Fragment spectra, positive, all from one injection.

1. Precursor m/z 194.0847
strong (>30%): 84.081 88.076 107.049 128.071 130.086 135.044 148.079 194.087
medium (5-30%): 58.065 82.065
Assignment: C7H16NO3S+; most likely C7H15NO3S as [M+H]+. No structure assigned. RT = 2.3 min.
Assigned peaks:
  58.065: C3H8N+
  82.065: C5H8N+
  84.081: C5H10N+
  88.076: C4H10NO+
  107.049: C7H7O+ loss of H9NO2S
  128.071: C6H10NO2+ loss of CH6OS
  130.086: C6H12NO2+ loss of CH4OS
  148.079: C6H14NOS+ loss of CH2O2
  194.087: precursor
Ranked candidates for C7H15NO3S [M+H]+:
  2-(2-hydroxyethylamino)-4-methylsulfanylbutanoic acid, CSCCC(NCCO)C(=O)O (0.15)
  CC(O)CNC(CCS)C(=O)O (0.15)
  CC(CO)NC(CCS)C(=O)O (0.08)
  not listed (0.62)

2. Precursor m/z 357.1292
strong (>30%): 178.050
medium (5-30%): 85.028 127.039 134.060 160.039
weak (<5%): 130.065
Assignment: Tentatively 6-beta-Glucosyloxy-indole-3-carboxylic acid, O=C(O)c1c[nH]c2cc(OC3OC(CO)C(O)C(O)C3O)ccc12 or a related isomer (C15H17NO8, [M+NH4]+). RT = 2.8 min.
Assigned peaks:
  85.028: C4H5O2+
  127.039: C6H7O3+
  134.060: C8H8NO+
  160.039: C9H6NO2+
  178.050: C9H8NO3+
Ranked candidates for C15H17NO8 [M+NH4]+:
  6-beta-Glucosyloxy-indole-3-carboxylic acid, O=C(O)c1c[nH]c2cc(OC3OC(CO)C(O)C(O)C3O)ccc12 (0.16)
  Indole + 1O, 1carboxy, O-Hex, O=C(OC1OC(CO)C(O)C(O)C1O)c1c[nH]c2cc(O)ccc12 (0.03)
  O=C(O)c1[nH]c2ccccc2c1OC1OC(CO)C(O)C(O)C1O (0.03)
  not listed (0.78)

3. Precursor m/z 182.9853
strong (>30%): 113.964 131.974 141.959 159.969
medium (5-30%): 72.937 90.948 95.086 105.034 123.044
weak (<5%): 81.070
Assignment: Reads as inorganic or metal-containing ion. RT = 2.4 min

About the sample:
Sample origin: Arabidopsis thaliana
Instrument: Q Exactive
Run details: genotype: wild type (Columbia)
Data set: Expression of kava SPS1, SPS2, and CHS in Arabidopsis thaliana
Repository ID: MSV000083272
